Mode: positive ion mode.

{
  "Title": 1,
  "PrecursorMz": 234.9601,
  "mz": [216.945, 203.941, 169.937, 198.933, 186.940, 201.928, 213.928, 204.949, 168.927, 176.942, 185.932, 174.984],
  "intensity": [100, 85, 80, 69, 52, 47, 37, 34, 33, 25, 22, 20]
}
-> Reads as inorganic or metal-containing ion. Retention time: 61 s.

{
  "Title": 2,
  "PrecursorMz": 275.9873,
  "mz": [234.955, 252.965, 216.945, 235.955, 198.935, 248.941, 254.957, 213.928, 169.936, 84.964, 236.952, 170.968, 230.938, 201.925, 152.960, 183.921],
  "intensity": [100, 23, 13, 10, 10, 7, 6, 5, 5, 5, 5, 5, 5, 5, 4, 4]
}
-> Reads as inorganic or metal-containing ion. Retention time: 73 s.

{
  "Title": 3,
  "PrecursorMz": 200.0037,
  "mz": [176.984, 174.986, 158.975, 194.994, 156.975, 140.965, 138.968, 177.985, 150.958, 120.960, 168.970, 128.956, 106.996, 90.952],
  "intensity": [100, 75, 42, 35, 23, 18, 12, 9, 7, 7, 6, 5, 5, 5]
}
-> Reads as inorganic or metal-containing ion. Retention time: 137 s.

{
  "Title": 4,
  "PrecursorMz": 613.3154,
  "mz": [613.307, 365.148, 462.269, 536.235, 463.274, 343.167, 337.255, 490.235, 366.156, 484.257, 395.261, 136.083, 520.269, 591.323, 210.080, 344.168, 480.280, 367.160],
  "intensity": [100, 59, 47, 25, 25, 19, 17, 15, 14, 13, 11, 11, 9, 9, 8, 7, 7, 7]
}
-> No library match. Ranked ion formulas (unconfirmed): C33H45N2O9+, score 0.26. Retention time: 270 s.

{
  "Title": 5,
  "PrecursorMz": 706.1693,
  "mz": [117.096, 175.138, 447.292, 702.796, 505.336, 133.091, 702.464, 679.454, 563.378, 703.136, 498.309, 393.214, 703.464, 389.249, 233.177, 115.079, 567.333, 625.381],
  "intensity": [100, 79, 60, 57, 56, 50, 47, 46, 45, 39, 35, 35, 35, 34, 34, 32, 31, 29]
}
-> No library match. Ranked ion formulas (unconfirmed): C33H38BrFNO10+, score 0.50. Retention time: 586 s.

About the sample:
Organism or sample type: Mus musculus
MS platform: impact
Health: Chagas disease (infected)
Treatment: Trypanosoma cruzi infection (CL+Luc)
Latitude and longitude as deposited: 32.84 N, 117.26 W
Method: LC-MS C18 positive ESI, maXis Impact
Time: day 0 post-infection
Extract: 50% methanol
Infection phase: pre
Material: feces
Tags: Chagas, fecal, Trypanosoma cruzi
MassIVE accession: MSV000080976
